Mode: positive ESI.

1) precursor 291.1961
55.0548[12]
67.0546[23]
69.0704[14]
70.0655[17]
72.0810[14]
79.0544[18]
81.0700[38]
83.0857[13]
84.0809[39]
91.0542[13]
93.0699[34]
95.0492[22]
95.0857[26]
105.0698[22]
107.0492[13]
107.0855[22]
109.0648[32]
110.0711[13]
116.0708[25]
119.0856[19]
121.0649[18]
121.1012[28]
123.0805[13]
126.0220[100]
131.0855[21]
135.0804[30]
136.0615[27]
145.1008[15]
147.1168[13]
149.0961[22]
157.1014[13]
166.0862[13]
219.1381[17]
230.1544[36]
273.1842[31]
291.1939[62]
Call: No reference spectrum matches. No confident formula. Small ions: 93.0699 C7H9+, 84.0809 C5H10N+, 81.0700 C6H9+. Commonly read as 84.0809 (lysine or pipecolate immonium), though other structures fit. Observed at 2.7 min.

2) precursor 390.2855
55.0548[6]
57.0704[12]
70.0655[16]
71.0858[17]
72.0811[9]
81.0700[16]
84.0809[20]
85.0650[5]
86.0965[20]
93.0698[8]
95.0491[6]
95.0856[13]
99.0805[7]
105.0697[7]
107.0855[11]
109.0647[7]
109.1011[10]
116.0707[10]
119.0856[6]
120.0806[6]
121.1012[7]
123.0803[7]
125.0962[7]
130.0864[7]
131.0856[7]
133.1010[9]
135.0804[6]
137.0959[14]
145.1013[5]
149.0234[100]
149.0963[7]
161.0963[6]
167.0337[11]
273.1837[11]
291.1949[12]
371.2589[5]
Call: Ion formula probably C20H40NO6+. A better scan would help confirm this. Estimated probability 0.63. Observed at 2.9 min.

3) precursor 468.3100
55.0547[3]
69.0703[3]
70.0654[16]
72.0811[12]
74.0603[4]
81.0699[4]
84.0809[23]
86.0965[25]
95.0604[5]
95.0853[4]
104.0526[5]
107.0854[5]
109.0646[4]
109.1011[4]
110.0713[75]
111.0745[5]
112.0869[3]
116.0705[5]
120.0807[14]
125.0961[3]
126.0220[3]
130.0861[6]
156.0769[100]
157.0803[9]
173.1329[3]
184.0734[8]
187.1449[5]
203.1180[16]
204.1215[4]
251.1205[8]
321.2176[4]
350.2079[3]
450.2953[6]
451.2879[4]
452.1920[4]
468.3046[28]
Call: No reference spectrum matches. No confident formula. Small ions: 86.0965 C5H12N+, 84.0809 C5H10N+, 70.0654 C4H8N+. Commonly read as 84.0809 (lysine or pipecolate immonium), 70.0654 (proline immonium), though other structures fit. Observed at 2.8 min.

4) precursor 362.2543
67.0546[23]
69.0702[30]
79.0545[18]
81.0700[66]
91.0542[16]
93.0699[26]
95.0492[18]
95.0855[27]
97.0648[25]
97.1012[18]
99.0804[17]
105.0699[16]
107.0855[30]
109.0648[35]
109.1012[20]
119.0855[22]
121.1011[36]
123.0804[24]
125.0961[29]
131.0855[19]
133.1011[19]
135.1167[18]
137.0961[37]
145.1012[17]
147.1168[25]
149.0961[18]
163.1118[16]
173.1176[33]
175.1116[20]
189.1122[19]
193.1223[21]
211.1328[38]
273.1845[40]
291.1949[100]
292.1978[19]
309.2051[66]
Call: Tentatively delta14-9-PhytoF, CCC(O)C=CC(O)C1CC(O)C(CCCCCCCC(=O)O)O1 or a related isomer (C18H32O6, [M+NH4]+). Estimated probability 0.59. Observed at 3.1 min.
Candidates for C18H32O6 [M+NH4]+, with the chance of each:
0.13 delta14-10-PhytoF, CCC(O)C=CC1OC(C(O)CCCCCCCC(=O)O)CC1O
0.09 delta14-9-PhytoF, CCC(O)C=CC(O)C1CC(O)C(CCCCCCCC(=O)O)O1
0.04 delta10-13-PhytoF, CCC1OC(C(O)C=CC(O)CCCCCCCC(=O)O)CC1O
0.04 FA 18:2+4O, CCC(O)C1CC(O)C(C=CC(O)CCCCCCCC(=O)O)O1
0.70 something else

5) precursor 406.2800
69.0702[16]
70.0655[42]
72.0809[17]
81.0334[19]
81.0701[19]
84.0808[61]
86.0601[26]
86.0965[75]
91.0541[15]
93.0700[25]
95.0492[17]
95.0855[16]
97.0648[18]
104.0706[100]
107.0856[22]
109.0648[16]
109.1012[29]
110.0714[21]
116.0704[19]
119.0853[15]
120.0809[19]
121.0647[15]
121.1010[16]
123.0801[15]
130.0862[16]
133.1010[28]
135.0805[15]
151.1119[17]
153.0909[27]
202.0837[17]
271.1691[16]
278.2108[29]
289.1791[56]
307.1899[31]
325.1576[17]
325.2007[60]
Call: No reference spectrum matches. Candidate ion formulas, none certain: C20H40NO7+ 0.85. If right, neutral C20H39NO7, [M+H]+. Small ions: 104.0706 C4H10NO2+, 86.0965 C5H12N+, 84.0808 C5H10N+. Commonly read as 86.0965 (leucine or isoleucine immonium), 84.0808 (lysine or pipecolate immonium), though other structures fit. Observed at 2.8 min.

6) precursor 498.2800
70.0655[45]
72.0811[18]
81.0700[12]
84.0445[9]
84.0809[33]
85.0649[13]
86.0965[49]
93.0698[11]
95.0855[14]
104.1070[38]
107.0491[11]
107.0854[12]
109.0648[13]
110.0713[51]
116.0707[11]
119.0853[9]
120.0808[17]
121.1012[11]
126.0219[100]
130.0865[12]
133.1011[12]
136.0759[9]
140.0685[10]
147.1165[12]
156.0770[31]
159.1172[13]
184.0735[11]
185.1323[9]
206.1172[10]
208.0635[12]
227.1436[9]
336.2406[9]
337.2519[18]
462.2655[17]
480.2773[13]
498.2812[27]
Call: A weak lead: LPS 16:0, C22H44NO9P, [M+H]+. The call may need more than this one scan. Estimated probability 0.52. Observed at 3.0 min.

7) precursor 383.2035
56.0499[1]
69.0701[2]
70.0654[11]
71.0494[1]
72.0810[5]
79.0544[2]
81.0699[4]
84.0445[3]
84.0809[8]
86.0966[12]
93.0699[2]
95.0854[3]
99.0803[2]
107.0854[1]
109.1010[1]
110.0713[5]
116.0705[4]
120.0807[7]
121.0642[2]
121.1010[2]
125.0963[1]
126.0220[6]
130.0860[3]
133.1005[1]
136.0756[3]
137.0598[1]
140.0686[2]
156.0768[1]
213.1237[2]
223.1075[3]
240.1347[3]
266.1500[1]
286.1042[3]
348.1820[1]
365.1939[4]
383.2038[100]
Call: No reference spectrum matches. No confident formula. Neutral losses: H2O to 365.1939. Small ions: 86.0966 C5H12N+, 84.0809 C5H10N+, 70.0654 C4H8N+. Commonly read as 86.0966 (leucine or isoleucine immonium), 84.0809 (lysine or pipecolate immonium), 70.0654 (proline immonium), though other structures fit. Observed at 2.5 min.

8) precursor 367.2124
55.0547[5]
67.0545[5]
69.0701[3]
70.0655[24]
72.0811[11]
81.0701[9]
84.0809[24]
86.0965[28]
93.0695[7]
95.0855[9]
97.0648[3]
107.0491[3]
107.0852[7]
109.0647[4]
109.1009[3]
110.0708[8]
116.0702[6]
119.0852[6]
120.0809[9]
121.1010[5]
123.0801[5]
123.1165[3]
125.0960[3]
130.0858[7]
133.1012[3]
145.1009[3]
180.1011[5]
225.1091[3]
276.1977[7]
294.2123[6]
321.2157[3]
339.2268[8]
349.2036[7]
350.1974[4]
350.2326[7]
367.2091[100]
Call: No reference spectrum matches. Candidate ion formulas, none certain: C21H27N4O2+ 0.46. Neutral losses: H2O to 349.2036. Small ions: 86.0965 C5H12N+, 84.0809 C5H10N+, 70.0655 C4H8N+. Commonly read as 86.0965 (leucine or isoleucine immonium), 84.0809 (lysine or pipecolate immonium), 70.0655 (proline immonium), though other structures fit. Observed at 2.7 min.

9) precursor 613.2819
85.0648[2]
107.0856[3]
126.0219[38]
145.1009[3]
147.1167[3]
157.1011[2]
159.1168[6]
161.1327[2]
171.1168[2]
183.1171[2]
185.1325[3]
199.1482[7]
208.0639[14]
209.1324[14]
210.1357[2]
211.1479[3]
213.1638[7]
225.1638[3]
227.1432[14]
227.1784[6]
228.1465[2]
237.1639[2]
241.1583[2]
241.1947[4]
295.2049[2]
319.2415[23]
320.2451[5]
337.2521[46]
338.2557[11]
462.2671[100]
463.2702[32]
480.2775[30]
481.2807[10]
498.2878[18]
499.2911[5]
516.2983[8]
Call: Tentatively 3-Sulfocholyltaurine, CC(CCC(=O)NCCS(=O)(=O)O)C1CCC2C3C(O)CC4CC(OS(=O)(=O)O)CCC4(C)C3CC(O)C12C or a related isomer (C26H45NO10S2, [M+NH4]+). Estimated probability 0.52. Observed at 3.1 min.
Candidates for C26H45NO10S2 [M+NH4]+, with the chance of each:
0.28 3-Sulfocholyltaurine, CC(CCC(=O)NCCS(=O)(=O)O)C1CCC2C3C(O)CC4CC(OS(=O)(=O)O)CCC4(C)C3CC(O)C12C
0.14 CC(CCC(=O)NCCS(=O)(=O)O)C1CCC2C3C(OS(=O)(=O)O)CC4CC(O)CCC4(C)C3CC(O)C12C
0.03 CC(CCC(=O)NCCS(=O)(=O)O)C1CCC2C3C(O)CC4CC(O)CCC4(C)C3CC(OS(=O)(=O)O)C12C (in silico)
0.55 something else

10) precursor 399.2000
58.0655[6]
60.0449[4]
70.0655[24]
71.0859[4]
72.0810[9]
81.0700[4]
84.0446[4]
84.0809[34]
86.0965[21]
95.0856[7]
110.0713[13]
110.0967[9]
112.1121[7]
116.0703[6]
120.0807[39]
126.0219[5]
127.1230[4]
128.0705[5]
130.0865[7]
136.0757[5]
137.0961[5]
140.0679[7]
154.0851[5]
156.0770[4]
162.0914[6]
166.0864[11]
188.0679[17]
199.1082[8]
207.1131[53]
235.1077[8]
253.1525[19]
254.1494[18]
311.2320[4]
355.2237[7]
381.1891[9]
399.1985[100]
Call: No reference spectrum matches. No confident formula. Neutral losses: H2O to 381.1891. Small ions: 120.0807 C8H10N+, 84.0809 C5H10N+, 70.0655 C4H8N+. Commonly read as 120.0807 (phenylalanine immonium), 84.0809 (lysine or pipecolate immonium), 70.0655 (proline immonium), though other structures fit. Observed at 2.6 min.

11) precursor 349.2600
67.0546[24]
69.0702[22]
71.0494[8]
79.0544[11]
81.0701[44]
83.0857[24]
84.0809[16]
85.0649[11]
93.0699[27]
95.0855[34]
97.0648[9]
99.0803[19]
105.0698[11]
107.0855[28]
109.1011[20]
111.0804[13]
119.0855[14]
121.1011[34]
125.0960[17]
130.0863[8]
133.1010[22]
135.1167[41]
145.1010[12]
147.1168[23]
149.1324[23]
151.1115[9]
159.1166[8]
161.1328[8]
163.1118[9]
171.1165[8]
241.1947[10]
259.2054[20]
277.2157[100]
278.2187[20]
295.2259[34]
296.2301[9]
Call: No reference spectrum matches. Candidate ion formulas, none certain: C19H33N4O2+ 0.13. Small ions: 135.1167 C10H15+, 95.0855 C7H11+, 81.0701 C6H9+. Observed at 3.0 min.

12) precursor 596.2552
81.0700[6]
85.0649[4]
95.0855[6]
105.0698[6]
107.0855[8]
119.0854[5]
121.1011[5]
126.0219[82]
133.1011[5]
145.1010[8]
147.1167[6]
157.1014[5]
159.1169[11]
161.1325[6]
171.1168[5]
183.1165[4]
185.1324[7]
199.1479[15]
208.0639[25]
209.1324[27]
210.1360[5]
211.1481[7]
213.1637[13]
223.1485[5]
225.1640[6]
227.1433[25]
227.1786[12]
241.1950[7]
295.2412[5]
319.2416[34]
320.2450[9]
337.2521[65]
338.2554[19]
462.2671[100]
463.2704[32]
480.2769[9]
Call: Tentatively 3-Sulfocholyltaurine, CC(CCC(=O)NCCS(=O)(=O)O)C1CCC2C3C(O)CC4CC(OS(=O)(=O)O)CCC4(C)C3CC(O)C12C or a related isomer (C26H45NO10S2, [M+H]+). Estimated probability 0.52. Observed at 3.0 min.
Candidates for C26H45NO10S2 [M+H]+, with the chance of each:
0.40 3-Sulfocholyltaurine, CC(CCC(=O)NCCS(=O)(=O)O)C1CCC2C3C(O)CC4CC(OS(=O)(=O)O)CCC4(C)C3CC(O)C12C
0.13 CC(CCC(=O)NCCS(=O)(=O)O)C1CCC2C3C(OS(=O)(=O)O)CC4CC(O)CCC4(C)C3CC(O)C12C
0.06 CC(CCC(=O)NCCS(=O)(=O)O)C1CCC2C3C(OS(=O)(=O)O)C(O)C4CC(O)CCC4(C)C3CCC12C
0.41 something else

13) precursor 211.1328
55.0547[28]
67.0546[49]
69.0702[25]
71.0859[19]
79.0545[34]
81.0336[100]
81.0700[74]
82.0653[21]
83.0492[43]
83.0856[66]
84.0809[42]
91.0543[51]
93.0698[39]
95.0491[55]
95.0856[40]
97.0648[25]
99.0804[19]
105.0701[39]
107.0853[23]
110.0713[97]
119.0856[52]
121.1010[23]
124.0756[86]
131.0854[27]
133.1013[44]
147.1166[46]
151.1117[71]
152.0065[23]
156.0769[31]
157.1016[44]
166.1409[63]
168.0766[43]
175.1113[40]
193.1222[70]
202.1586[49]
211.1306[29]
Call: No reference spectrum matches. No confident formula. Neutral losses: H2O to 193.1222, 3 H2O to 157.1016, C2H4O2 to 151.1117, CH2O2 + H2O to 147.1166. Small ions: 119.0856 C9H11+, 83.0856 C6H11+, 81.0700 C6H9+. Observed at 2.7 min.

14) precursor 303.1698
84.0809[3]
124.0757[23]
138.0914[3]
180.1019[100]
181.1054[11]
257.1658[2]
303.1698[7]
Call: Ion formula probably C17H23N2O3+. May be an in-source fragment. Estimated probability 0.53. Observed at 3.0 min.

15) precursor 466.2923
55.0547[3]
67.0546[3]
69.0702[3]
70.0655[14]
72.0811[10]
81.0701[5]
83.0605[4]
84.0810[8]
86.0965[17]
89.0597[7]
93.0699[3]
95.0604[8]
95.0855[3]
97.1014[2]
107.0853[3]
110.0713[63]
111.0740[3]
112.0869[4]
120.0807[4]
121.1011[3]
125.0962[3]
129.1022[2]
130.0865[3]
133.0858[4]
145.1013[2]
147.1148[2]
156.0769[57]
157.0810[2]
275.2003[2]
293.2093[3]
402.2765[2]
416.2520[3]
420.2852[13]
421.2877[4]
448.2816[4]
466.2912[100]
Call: Ion formula probably C24H40N3O6+. Estimated probability 0.53. Observed at 2.9 min.

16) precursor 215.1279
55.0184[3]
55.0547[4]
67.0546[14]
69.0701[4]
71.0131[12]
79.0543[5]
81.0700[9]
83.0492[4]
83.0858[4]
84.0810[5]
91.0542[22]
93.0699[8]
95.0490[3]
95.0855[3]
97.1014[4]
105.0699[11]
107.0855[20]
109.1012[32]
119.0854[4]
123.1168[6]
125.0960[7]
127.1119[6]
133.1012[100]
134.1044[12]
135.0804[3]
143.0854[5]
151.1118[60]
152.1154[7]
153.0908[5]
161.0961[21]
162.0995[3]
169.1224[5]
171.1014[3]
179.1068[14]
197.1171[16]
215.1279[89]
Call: A weak lead: FA 11:2;O2, C11H18O4, [M+H]+. Estimated probability 0.59. Observed at 2.5 min.

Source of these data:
Species: Mus musculus
Instrument: Q Exactive
Preparation in this study: Fecal samples extracted and analysed by C18 reversed-phase UHPLC on a Thermo Q Exactive, positive-mode LC-MS/MS.
Study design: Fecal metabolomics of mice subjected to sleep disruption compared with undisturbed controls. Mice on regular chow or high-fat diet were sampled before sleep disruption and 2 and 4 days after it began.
This injection: strain: C57BL/6N; latitude and longitude as deposited: 42.06 N, 87.67 W; treatment: control (no sleep disruption); medium: regular chow diet; material: feces; method: C18 RP UHPLC, Q Exactive, positive mode; time: before sleep disruption
Title: ONR MouseStudy
MassIVE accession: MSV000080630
